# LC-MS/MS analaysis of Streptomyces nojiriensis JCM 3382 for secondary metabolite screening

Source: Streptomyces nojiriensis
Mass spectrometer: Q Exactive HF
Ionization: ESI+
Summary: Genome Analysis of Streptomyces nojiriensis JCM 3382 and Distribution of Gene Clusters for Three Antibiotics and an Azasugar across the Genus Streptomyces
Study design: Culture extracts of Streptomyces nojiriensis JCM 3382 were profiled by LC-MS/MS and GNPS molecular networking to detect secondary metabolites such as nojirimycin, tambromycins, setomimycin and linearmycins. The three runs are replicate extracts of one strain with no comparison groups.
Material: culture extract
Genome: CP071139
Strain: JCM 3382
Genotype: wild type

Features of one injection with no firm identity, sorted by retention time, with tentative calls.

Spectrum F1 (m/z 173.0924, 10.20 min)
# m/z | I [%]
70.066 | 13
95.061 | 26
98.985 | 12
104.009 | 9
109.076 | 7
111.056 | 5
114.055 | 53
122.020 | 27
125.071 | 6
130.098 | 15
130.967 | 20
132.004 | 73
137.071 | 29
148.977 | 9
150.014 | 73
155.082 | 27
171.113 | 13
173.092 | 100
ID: Neutral losses: H2O to 155.082, 2 H2O to 137.071. By mass alone: 155.082 C7H11N2O2+, 125.071 C6H9N2O+, 114.055 C5H8NO2+, 111.056 C5H7N2O+, 109.076 C6H9N2+, 95.061 C5H7N2+.

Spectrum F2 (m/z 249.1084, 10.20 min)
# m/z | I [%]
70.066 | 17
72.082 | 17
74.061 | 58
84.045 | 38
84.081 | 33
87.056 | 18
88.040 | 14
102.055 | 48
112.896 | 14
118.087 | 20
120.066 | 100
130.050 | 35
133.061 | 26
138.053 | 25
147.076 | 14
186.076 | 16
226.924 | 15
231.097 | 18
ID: Tentatively gamma-glutamylthreonine, CC(O)C(NC(=O)CCC(N)C(=O)O)C(=O)O or a related isomer (C9H16N2O6, [M+H]+). Likely class: Carboxylic acids and derivatives.
Possible structures for C9H16N2O6 [M+H]+ (probability): gamma-glutamylthreonine, CC(O)C(NC(=O)CCC(N)C(=O)O)C(=O)O, p=0.41; other, p=0.59
Peak assignments: m/z 186.076 C8H12NO4+ loss of CH5NO2; m/z 147.076 C5H11N2O3+; m/z 133.061 C4H9N2O3+; m/z 130.050 C5H8NO3+; m/z 120.066 C4H10NO3+; m/z 118.087 C5H12NO2+; m/z 102.055 C4H8NO2+; m/z 88.040 C3H6NO2+; m/z 87.056 C3H7N2O+; m/z 84.081 C5H10N+; m/z 84.045 C4H6NO+; m/z 74.061 C3H8NO+; m/z 72.082 C4H10N+; m/z 70.066 C4H8N+

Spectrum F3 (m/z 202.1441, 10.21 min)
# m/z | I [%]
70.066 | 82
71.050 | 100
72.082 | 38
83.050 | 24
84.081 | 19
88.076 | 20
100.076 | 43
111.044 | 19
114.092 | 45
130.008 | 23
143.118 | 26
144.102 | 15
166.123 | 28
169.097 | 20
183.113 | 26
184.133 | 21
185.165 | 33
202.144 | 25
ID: C10H20NO3+; most likely C10H19NO3 as [M+H]+. No structure assigned.
Peak assignments: m/z 184.133 C10H18NO2+ loss of H2O; m/z 166.123 C10H16NO+ loss of 2 H2O; m/z 144.102 C7H14NO2+ loss of C3H6O; m/z 114.092 C6H12NO+ loss of C4H8O2; m/z 111.044 C6H7O2+ loss of C4H13NO; m/z 100.076 C5H10NO+; m/z 88.076 C4H10NO+; m/z 84.081 C5H10N+; m/z 83.050 C5H7O+; m/z 72.082 C4H10N+; m/z 71.050 C4H7O+; m/z 70.066 C4H8N+

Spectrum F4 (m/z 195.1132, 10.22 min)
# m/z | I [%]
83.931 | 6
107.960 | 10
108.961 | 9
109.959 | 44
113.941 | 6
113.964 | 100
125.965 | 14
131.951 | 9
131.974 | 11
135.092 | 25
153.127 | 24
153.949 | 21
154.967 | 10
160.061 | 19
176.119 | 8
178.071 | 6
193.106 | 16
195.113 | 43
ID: Tentative composition C10H15N2O2+. The call may need more than this one scan. Some main peaks are unassigned, so the spectrum may be mixed.

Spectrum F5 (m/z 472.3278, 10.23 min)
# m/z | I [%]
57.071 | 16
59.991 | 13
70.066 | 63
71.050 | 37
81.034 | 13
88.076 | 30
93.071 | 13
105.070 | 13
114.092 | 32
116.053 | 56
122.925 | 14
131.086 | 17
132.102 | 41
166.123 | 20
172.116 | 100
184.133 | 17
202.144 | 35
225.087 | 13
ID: By mass alone: 166.123 C10H16NO+, 132.102 C6H14NO2+, 131.086 C10H11+, 114.092 C6H12NO+, 105.070 C8H9+, 93.071 C7H9+, 88.076 C4H10NO+.

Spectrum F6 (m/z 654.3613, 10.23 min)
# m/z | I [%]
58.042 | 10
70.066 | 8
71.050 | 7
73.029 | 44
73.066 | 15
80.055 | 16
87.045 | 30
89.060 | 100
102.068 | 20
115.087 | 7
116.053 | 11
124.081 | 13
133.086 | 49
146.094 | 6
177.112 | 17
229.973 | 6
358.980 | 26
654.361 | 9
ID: By mass alone: 133.086 C6H13O3+, 115.087 C5H11N2O+, 89.060 C4H9O2+, 87.045 C4H7O2+. Often a marker: 133.086 (polyethylene glycol unit), 89.060 (polyethylene glycol unit); isomers are possible.

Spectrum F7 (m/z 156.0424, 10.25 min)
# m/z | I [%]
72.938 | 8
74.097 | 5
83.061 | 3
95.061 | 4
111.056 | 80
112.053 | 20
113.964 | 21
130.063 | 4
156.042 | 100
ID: Neutral losses: CO2 to 112.053.

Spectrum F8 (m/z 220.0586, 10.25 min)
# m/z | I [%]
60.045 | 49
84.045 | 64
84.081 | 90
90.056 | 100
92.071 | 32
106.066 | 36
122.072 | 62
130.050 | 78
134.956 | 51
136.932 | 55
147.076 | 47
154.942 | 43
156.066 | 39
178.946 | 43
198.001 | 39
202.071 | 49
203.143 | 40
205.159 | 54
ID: By mass alone: 156.066 C7H10NO3+, 130.050 C5H8NO3+, 106.066 C7H8N+, 92.071 C3H10NO2+, 90.056 C3H8NO2+, 84.081 C5H10N+, 84.045 C4H6NO+. Often a marker: 84.081 (lysine or pipecolate immonium), 84.045 (glutamate or glutamine fragment); isomers are possible.

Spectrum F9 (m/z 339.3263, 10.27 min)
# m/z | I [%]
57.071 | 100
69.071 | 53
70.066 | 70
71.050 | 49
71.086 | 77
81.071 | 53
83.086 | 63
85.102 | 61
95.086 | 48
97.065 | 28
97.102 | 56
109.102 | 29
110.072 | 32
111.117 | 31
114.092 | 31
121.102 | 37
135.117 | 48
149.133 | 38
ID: By mass alone: 135.117 C10H15+, 121.102 C9H13+, 114.092 C6H12NO+, 111.117 C8H15+, 110.072 C5H8N3+, 109.102 C8H13+, 97.102 C7H13+, 97.065 C6H9O+, 95.086 C7H11+, 85.102 C6H13+, 83.086 C6H11+, 81.071 C6H9+. Often a marker: 110.072 (histidine immonium); isomers are possible.

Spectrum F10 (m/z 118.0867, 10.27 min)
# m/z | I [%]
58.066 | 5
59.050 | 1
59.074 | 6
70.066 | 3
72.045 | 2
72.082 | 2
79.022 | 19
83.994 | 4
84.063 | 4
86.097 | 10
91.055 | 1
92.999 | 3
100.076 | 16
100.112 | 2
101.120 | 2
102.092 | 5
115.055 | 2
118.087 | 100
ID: Tentative composition C5H12NO2+.

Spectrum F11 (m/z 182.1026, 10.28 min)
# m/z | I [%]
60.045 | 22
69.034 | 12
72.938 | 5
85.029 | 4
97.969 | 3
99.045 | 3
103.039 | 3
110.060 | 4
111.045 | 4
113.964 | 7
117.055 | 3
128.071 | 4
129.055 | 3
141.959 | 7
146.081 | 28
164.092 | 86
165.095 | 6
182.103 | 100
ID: Tentatively Glucamine, NCC(O)C(O)C(O)C(O)CO (C6H15NO5, [M+H]+). Likely class: Organooxygen compounds.
Possible structures for C6H15NO5 [M+H]+ (probability): Glucamine, NCC(O)C(O)C(O)C(O)CO, p=0.59; 2-amino-2-deoxy-mannitol, NC(CO)C(O)C(O)C(O)CO, p=0.06; 4-amino-2-(1,2-dihydroxyethoxy)butane-1,3-diol, NCC(O)C(CO)OC(O)CO, p=0.03; other, p=0.32
Peak assignments: m/z 182.103 C6H16NO5+ (precursor); m/z 164.092 C6H14NO4+ loss of H2O; m/z 146.081 C6H12NO3+ loss of 2 H2O; m/z 128.071 C6H10NO2+ loss of 3 H2O; m/z 111.045 C6H7O2+ loss of H9NO3; m/z 110.060 C6H8NO+ loss of H8O4; m/z 85.029 C4H5O2+ loss of C2H11NO3; m/z 69.034 C4H5O+; m/z 60.045 C2H6NO+

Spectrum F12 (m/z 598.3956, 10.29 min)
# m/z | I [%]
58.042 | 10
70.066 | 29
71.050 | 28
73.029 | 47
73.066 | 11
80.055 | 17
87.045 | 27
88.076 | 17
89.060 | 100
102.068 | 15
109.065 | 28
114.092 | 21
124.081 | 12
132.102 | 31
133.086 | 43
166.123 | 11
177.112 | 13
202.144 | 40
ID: By mass alone: 166.123 C10H16NO+, 133.086 C6H13O3+, 132.102 C6H14NO2+, 114.092 C6H12NO+, 109.065 C7H9O+, 89.060 C4H9O2+, 88.076 C4H10NO+, 87.045 C4H7O2+. Often a marker: 133.086 (polyethylene glycol unit), 89.060 (polyethylene glycol unit); isomers are possible.

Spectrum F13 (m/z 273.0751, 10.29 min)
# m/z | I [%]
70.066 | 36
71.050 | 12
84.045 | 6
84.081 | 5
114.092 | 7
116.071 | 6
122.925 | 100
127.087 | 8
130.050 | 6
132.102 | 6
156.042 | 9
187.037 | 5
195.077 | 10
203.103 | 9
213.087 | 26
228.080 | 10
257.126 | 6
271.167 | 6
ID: Tentative composition C11H14KN4O2+. This ion alone may not settle the call. Some main peaks are unassigned, so the spectrum may be mixed.

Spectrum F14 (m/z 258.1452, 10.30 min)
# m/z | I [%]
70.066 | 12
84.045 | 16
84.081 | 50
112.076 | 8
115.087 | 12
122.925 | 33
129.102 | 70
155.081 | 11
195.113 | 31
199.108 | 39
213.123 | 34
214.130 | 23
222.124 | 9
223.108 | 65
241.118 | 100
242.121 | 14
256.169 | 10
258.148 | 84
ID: Neutral losses: H2O + NH3 to 223.108, CH3NO to 213.123, C5H7NO3 to 129.102. By mass alone: 155.081 C7H11N2O2+, 129.102 C6H13N2O+, 115.087 C5H11N2O+, 112.076 C6H10NO+, 84.081 C5H10N+, 84.045 C4H6NO+. Often a marker: 84.081 (lysine or pipecolate immonium), 84.045 (glutamate or glutamine fragment); isomers are possible.

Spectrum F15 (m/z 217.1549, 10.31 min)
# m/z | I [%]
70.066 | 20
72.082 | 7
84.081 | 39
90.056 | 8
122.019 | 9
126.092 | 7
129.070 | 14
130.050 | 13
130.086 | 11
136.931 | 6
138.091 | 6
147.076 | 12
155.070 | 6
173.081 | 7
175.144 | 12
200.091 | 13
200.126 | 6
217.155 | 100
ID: Tentative composition C10H21N2O3+.
Peak assignments: m/z 217.155 C10H21N2O3+ (precursor); m/z 175.144 C8H19N2O2+ loss of C2H2O; m/z 147.076 C5H11N2O3+ loss of C5H10; m/z 138.091 C8H12NO+ loss of C2H9NO2; m/z 130.086 C6H12NO2+ loss of C4H9NO; m/z 130.050 C5H8NO3+ loss of C5H13N; m/z 126.092 C7H12NO+ loss of C3H9NO2; m/z 90.056 C3H8NO2+; m/z 84.081 C5H10N+; m/z 72.082 C4H10N+; m/z 70.066 C4H8N+

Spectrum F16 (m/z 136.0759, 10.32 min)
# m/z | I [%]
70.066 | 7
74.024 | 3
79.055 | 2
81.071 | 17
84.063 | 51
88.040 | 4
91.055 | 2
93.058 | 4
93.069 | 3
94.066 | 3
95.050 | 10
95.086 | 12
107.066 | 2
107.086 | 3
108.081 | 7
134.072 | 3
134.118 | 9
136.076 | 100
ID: The ion is C8H10NO+.

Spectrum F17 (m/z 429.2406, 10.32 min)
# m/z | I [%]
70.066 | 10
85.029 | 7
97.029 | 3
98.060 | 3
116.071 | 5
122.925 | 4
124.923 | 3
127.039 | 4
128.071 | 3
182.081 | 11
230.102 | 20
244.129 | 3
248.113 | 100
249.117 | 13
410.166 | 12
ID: By mass alone: 116.071 C5H10NO2+, 85.029 C4H5O2+.

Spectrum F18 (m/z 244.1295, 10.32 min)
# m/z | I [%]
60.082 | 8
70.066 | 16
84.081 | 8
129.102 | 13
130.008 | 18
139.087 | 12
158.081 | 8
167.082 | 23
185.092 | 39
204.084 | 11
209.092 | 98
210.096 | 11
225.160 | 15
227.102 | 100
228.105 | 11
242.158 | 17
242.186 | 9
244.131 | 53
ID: Tentative composition C10H18N3O4+.
Peak assignments: m/z 244.131 C10H18N3O4+ (precursor); m/z 227.102 C10H15N2O4+ loss of NH3; m/z 209.092 C10H13N2O3+ loss of H2O + NH3; m/z 185.092 C8H13N2O3+ loss of C2H5NO; m/z 167.082 C8H11N2O2+ loss of C2H7NO2; m/z 158.081 C7H12NO3+ loss of C3H6N2O; m/z 139.087 C7H11N2O+; m/z 129.102 C6H13N2O+; m/z 84.081 C5H10N+; m/z 70.066 C4H8N+; m/z 60.082 C3H10N+

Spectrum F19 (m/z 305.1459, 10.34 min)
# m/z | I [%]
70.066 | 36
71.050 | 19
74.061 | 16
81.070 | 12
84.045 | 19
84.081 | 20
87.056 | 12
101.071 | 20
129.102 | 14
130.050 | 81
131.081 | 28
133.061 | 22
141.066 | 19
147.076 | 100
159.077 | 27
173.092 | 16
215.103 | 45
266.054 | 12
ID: C11H21N4O6+; most likely C11H20N4O6 as [M+H]+. No structure assigned.
Peak assignments: m/z 215.103 C9H15N2O4+ loss of C2H6N2O2; m/z 173.092 C7H13N2O3+; m/z 159.077 C6H11N2O3+; m/z 147.076 C5H11N2O3+; m/z 141.066 C6H9N2O2+; m/z 133.061 C4H9N2O3+; m/z 131.081 C5H11N2O2+; m/z 130.050 C5H8NO3+; m/z 129.102 C6H13N2O+; m/z 101.071 C4H9N2O+; m/z 87.056 C3H7N2O+; m/z 84.081 C5H10N+; m/z 84.045 C4H6NO+; m/z 81.070 C6H9+; m/z 74.061 C3H8NO+; m/z 71.050 C4H7O+; m/z 70.066 C4H8N+

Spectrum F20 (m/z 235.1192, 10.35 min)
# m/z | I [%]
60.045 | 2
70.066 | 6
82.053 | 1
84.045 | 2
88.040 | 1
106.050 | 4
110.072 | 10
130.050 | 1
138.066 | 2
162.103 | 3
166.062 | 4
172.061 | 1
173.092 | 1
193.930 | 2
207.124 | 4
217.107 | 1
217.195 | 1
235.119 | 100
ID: Likely Cyclo(his-pro), O=C1C(Cc2cnc[nH]2)N=C(O)C2CCCN12 (C11H14N4O2, [M+H]+). Likely class: Carboxylic acids and derivatives.
Possible structures for C11H14N4O2 [M+H]+ (probability): Cyclo(his-pro), O=C1C(Cc2cnc[nH]2)N=C(O)C2CCCN12, p=0.87; other, p=0.13
Peak assignments: m/z 235.119 C11H15N4O2+ (precursor); m/z 207.124 C10H15N4O+ loss of CO; m/z 166.062 C7H8N3O2+ loss of C4H7N; m/z 162.103 C9H12N3+ loss of C2H3NO2; m/z 138.066 C6H8N3O+ loss of C5H7NO; m/z 110.072 C5H8N3+ histidine immonium; m/z 88.040 C3H6NO2+; m/z 84.045 C4H6NO+; m/z 70.066 C4H8N+ pyrrolinium (proline/pyrrolidine immonium); m/z 60.045 C2H6NO+

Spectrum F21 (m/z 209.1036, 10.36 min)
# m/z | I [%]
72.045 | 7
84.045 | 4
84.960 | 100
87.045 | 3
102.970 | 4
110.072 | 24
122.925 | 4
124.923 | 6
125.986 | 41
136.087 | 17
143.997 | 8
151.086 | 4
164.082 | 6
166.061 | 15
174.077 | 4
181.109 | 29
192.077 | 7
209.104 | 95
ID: Tentative composition C9H13N4O2+. The call may need more than this one scan.

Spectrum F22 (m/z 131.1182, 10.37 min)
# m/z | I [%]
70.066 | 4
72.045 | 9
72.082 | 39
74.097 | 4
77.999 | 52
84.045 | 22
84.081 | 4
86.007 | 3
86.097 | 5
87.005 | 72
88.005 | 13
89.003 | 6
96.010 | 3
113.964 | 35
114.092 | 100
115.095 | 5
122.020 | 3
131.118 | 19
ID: C6H15N2O+; most likely C6H14N2O as [M+H]+. No structure assigned. Some main peaks are unassigned, so the spectrum may be mixed.

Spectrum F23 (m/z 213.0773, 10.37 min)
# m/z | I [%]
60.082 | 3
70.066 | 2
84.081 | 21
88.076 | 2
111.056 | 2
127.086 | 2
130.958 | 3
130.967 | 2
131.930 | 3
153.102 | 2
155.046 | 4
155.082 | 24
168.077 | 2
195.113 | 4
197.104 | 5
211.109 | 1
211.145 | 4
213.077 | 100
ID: By mass alone: 127.086 C6H11N2O+, 111.056 C5H7N2O+.

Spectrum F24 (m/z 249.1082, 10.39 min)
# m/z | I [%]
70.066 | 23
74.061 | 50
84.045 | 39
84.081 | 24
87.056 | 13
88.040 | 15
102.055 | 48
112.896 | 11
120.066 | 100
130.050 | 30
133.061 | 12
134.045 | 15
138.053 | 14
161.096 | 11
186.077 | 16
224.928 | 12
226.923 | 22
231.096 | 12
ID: Tentatively gamma-glutamylthreonine, CC(O)C(NC(=O)CCC(N)C(=O)O)C(=O)O or a related isomer (C9H16N2O6, [M+H]+). Likely class: Carboxylic acids and derivatives.
Possible structures for C9H16N2O6 [M+H]+ (probability): gamma-glutamylthreonine, CC(O)C(NC(=O)CCC(N)C(=O)O)C(=O)O, p=0.41; other, p=0.59
Peak assignments: m/z 186.077 C8H12NO4+ loss of CH5NO2; m/z 134.045 C4H8NO4+; m/z 133.061 C4H9N2O3+; m/z 130.050 C5H8NO3+; m/z 120.066 C4H10NO3+; m/z 102.055 C4H8NO2+; m/z 88.040 C3H6NO2+; m/z 87.056 C3H7N2O+; m/z 84.081 C5H10N+; m/z 84.045 C4H6NO+; m/z 74.061 C3H8NO+; m/z 70.066 C4H8N+

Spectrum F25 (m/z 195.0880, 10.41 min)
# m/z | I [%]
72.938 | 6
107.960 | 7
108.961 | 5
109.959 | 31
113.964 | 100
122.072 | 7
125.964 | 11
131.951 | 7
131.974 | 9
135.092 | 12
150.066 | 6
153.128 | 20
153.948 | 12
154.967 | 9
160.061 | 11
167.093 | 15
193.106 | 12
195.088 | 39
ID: Tentative composition C8H11N4O2+. The call may need more than this one scan. Some main peaks are unassigned, so the spectrum may be mixed.
